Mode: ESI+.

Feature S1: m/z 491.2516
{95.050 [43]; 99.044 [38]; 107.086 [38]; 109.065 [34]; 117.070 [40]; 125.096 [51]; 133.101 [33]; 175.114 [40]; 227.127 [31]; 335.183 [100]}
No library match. No formula scored well. Low-mass fragments fit 117.070 C9H9+, 109.065 C7H9O+, 107.086 C8H11+, 99.044 C5H7O2+, 95.050 C6H7O+. Retention time: 3.9 min.

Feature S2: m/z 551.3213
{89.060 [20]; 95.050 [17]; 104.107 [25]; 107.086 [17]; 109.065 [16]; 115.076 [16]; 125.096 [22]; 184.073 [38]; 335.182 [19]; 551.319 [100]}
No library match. No formula scored well. Low-mass fragments fit 115.076 C6H11O2+, 107.086 C8H11+, 104.107 C5H14NO+, 95.050 C6H7O+, 89.060 C4H9O2+. Often a marker: 104.107 (choline), 89.060 (polyethylene glycol unit); isomers are possible. Retention time: 4.0 min.

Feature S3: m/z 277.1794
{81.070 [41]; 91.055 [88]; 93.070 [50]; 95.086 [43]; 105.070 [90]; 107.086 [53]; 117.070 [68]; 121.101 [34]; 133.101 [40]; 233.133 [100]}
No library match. No formula scored well. Low-mass fragments fit 117.070 C9H9+, 107.086 C8H11+, 105.070 C8H9+, 93.070 C7H9+, 91.055 C7H7+. Often a marker: 91.055 (benzyl or tropylium); isomers are possible. Retention time: 4.0 min.

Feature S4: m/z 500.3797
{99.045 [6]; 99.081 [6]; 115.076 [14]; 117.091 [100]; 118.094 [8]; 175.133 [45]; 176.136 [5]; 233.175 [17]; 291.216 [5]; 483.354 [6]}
[M+NH4]+ of C24H50O9, probably PPG (8), CC(O)COC(C)COC(C)COC(C)COC(C)COC(C)COC(C)COC(C)CO. Retention time: 3.9 min.
Possible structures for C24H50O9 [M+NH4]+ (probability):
  PPG (8), CC(O)COC(C)COC(C)COC(C)COC(C)COC(C)COC(C)COC(C)CO (0.74)
  OCCCOCCCOCCCOCCCOCCCOCCCOCCCOCCCO (0.05)
  CC(O)COC(C)COC(C)COC(C)COCC(C)OCC(C)OCC(C)OCC(C)O (0.04)
  other (0.17)

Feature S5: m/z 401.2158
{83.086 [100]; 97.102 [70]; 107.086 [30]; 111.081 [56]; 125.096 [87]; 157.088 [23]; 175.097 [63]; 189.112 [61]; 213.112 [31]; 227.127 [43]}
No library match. Candidate ion formulas, none certain: C20H33O8+ 0.52. The first would be C20H32O8 as [M+H]+. Low-mass fragments fit 111.081 C7H11O+, 107.086 C8H11+, 97.102 C7H13+, 83.086 C6H11+. Retention time: 3.9 min.

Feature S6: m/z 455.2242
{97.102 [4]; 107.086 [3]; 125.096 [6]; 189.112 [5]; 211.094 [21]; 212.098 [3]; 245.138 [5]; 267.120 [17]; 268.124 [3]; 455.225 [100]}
Best ion formula, uncertain: C21H36NaO9+. Retention time: 4.0 min.

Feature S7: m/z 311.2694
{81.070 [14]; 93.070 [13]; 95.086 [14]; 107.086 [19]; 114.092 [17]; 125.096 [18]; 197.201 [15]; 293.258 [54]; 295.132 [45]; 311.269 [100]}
Best ion formula, uncertain: C18H35N2O2+. This scan alone may not settle the call. Retention time: 3.9 min.

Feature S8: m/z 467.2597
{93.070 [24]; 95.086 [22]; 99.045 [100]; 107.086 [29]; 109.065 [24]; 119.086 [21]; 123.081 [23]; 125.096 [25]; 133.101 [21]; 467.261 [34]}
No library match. No formula scored well. Low-mass fragments fit 109.065 C7H9O+, 107.086 C8H11+, 99.045 C5H7O2+, 95.086 C7H11+, 93.070 C7H9+. Retention time: 4.0 min.

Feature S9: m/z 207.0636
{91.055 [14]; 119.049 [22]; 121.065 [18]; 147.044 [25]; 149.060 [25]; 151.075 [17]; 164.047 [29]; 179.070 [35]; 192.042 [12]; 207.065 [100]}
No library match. No formula scored well. Low-mass fragments fit 121.065 C8H9O+, 91.055 C7H7+. Often a marker: 91.055 (benzyl or tropylium); isomers are possible. Retention time: 4.0 min.

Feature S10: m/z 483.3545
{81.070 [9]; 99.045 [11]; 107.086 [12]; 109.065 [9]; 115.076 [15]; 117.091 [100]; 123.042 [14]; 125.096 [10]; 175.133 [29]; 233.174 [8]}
[M+H]+ of C24H50O9; best candidate, uncertain: PPG (8), CC(O)COC(C)COC(C)COC(C)COC(C)COC(C)COC(C)COC(C)CO. This scan alone may not settle the call. Retention time: 3.9 min.
Possible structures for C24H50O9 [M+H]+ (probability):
  PPG (8), CC(O)COC(C)COC(C)COC(C)COC(C)COC(C)COC(C)COC(C)CO (0.53)
  other (0.47)

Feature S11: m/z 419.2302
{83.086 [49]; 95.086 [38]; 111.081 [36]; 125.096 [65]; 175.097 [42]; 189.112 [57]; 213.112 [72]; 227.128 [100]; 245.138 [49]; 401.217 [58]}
Assigned ions: 401.217 C20H33O8+, 227.128 C12H19O4+, 213.112 C11H17O4+, 189.112 C9H17O4+. Best ion formula, uncertain: C20H35O9+. Retention time: 3.9 min.

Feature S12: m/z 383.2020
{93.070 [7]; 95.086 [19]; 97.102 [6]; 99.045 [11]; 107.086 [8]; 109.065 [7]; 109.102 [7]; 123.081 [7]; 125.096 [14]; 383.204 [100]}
Best ion formula, uncertain: C18H32NaO7+. The call may need more than this one scan. Retention time: 3.9 min.
Possible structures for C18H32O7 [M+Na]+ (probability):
  Tributyl citrate, CCCCOC(=O)CC(O)(CC(=O)OCCCC)C(=O)OCCCC (0.36)
  other (0.64)

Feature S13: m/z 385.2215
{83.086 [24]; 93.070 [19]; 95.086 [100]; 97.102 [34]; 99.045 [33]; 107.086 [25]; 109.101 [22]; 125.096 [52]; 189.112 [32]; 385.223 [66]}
Best ion formula, uncertain: C20H33O7+. Another ion of the same compound would help confirm this. Retention time: 4.0 min.

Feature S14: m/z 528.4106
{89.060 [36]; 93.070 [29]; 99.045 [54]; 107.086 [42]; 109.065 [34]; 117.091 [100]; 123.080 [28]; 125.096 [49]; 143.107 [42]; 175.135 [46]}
Best ion formula, uncertain: C26H58NO9+. This scan alone may not settle the call. Retention time: 3.9 min.

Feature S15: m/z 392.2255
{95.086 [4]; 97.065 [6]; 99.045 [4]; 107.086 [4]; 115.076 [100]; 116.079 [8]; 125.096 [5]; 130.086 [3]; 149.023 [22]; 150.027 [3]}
C18H34NO8+; most likely C18H30O8 as [M+NH4]+. No structure assigned. This scan alone may not settle the call. Retention time: 3.9 min.
Possible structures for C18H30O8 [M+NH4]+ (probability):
  6-[6-(5-carboxypentanoyloxy)hexoxy]-6-oxohexanoic acid, O=C(O)CCCCC(=O)OCCCCCCOC(=O)CCCCC(=O)O (0.13)
  6-[4-(5-carboxypentanoyloxy)hexoxy]-6-oxohexanoic acid, CCC(CCCOC(=O)CCCCC(=O)O)OC(=O)CCCCC(=O)O (0.03)
  CC(CCCOC(=O)CCCCC(=O)O)COC(=O)CCCCC(=O)O (0.03)
  6-[5-(5-carboxypentanoyloxy)hexoxy]-6-oxohexanoic acid, CC(CCCCOC(=O)CCCCC(=O)O)OC(=O)CCCCC(=O)O (0.03)
  CC(CCOC(=O)CCCCC(=O)O)CCOC(=O)CCCCC(=O)O (0.03)
  other (0.75)

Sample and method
Listed for the study as a whole: Homo sapiens, environmental samples
Acquired on: Orbitrap (Q-Exactive)
Preparation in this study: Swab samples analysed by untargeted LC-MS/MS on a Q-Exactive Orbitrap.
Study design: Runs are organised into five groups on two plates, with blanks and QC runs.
Sample metadata: material: swab
Repository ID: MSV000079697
